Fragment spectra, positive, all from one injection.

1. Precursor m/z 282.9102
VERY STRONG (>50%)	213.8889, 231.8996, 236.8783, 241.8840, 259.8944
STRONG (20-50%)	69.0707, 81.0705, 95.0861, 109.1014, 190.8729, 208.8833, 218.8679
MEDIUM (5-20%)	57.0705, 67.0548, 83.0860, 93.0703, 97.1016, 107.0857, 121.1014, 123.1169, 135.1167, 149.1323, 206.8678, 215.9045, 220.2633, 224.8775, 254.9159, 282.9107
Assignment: Likely inorganic or metal-containing ion. (p = 0.80). tR 9.2 min.

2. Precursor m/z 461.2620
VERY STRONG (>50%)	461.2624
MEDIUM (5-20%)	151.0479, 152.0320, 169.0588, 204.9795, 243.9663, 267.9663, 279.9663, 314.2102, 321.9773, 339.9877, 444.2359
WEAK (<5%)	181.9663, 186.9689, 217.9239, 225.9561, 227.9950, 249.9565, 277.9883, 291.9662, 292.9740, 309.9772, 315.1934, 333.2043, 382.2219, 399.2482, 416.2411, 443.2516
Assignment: Ion C23H38N2NaO6+, likely [M+Na]+ of C23H38N2O6; structure open. tR 9.8 min.

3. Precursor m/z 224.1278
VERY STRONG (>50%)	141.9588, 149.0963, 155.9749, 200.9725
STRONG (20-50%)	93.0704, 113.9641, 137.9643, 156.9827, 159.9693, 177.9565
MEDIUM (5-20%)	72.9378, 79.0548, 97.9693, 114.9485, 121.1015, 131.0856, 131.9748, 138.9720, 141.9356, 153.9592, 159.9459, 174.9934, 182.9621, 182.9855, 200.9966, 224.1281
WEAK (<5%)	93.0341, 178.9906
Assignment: The ion is C12H18NO3+. Some main peaks are unassigned, so the spectrum may be mixed. tR 9.3 min.

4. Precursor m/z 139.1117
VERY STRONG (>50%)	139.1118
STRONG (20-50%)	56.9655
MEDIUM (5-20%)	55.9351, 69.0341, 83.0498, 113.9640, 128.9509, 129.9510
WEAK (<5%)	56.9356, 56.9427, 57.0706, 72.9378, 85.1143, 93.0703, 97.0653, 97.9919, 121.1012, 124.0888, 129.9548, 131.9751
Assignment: Ion C9H15O+, likely [M+H]+ of C9H14O; structure open. tR 9.6 min.

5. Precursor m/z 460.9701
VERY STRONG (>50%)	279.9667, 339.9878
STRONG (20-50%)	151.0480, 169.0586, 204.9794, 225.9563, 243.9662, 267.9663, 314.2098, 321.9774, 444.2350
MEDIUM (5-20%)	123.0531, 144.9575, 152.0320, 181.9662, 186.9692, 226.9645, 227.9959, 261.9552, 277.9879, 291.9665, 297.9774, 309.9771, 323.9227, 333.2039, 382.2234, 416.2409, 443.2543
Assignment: Likely inorganic or metal-containing ion. (p = 0.80). tR 9.8 min.

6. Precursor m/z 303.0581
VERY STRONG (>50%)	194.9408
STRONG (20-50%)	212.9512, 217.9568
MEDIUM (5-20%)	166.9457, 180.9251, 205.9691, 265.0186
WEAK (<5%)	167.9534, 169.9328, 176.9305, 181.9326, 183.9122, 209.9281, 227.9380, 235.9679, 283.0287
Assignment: Likely inorganic or metal-containing ion. (p = 0.80). tR 9.7 min.

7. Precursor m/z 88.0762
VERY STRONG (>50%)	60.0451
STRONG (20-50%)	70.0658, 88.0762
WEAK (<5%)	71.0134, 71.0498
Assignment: Precursor loses H2O to 70.0658, C2H4 to 60.0451. Small ions: 70.0658 C4H8N+, 60.0451 C2H6NO+. Often a marker: 70.0658 (proline immonium); isomers are possible. tR 9.3 min.

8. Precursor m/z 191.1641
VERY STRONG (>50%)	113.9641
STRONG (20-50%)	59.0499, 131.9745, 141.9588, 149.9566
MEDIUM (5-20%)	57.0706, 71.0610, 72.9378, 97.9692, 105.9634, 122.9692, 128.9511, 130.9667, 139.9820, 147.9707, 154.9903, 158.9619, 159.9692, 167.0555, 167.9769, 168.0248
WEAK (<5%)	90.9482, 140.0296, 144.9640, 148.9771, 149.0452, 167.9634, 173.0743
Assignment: Ion formula probably C10H23O3+. The call may need more than this one scan. Some main peaks are unassigned, so the spectrum may be mixed. tR 9.7 min.

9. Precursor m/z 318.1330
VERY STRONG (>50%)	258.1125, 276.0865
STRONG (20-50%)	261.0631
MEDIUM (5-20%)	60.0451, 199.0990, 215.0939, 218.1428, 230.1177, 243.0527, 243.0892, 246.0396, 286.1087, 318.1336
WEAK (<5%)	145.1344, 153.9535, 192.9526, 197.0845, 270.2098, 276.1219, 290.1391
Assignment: Ion formula probably C17H20NO5+. (p = 0.89). tR 9.5 min.
Fragment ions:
- 60.0451 C2H6NO+
- 199.0990 C13H13NO+•
- 230.1177 C14H16NO2+ (C3H4O3 lost)
- 246.0396 C12H8NO5+ (C5H12 lost)
- 258.1125 C15H16NO3+ (C2H4O2 lost)
- 261.0631 C13H11NO5+•
- 286.1087 C16H16NO4+ (CH4O lost)
- 290.1391 C16H20NO4+ (CO lost)
- 318.1336 C17H20NO5+ precursor

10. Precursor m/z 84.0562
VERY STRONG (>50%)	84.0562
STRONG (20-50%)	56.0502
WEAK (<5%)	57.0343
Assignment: Ion C3H6N3+, likely [M+H]+ of C3H5N3; structure open. tR 9.5 min.

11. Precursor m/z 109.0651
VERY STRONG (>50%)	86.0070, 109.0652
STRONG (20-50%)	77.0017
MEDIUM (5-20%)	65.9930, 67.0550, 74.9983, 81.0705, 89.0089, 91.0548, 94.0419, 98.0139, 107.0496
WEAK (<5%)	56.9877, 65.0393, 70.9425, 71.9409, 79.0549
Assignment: Ion C7H9O+, likely [M+H]+ of C7H8O; structure open. tR 9.3 min.

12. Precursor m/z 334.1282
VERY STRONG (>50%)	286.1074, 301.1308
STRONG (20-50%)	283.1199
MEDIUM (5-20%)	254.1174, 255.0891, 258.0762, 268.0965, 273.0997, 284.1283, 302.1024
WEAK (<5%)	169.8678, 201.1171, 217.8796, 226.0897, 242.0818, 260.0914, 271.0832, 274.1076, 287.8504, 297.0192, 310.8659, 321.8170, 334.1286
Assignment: Ion formula probably C17H20NO6+. tR 9.4 min.

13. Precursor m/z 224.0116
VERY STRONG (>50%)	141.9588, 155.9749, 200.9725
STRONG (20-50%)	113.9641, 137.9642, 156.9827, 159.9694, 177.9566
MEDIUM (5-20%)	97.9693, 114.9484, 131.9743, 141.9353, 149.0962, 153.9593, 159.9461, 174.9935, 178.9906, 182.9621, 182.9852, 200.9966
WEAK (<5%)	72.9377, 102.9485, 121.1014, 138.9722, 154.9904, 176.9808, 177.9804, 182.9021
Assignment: Likely inorganic or metal-containing ion. (p = 0.80). tR 9.6 min.

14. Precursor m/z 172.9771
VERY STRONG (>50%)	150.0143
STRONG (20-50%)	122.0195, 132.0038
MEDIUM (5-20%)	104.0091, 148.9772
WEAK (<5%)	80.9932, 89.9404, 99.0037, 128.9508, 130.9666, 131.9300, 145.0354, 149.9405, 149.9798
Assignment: Likely inorganic or metal-containing ion. (p = 0.80). tR 9.5 min.

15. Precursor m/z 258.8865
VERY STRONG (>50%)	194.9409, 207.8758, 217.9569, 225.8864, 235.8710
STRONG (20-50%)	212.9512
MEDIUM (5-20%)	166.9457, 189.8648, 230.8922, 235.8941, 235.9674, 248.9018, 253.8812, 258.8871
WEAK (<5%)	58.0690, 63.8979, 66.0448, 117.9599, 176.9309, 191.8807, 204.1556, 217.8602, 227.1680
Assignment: Likely inorganic or metal-containing ion. (p = 0.80). tR 9.8 min.

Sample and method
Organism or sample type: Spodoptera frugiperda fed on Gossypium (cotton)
Instrument: Q Exactive
Preparation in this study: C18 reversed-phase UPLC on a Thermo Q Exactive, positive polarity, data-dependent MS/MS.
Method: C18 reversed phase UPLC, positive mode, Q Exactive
Material: larval midgut content
Dataset: Massive Cotton pos gutcontent faeces
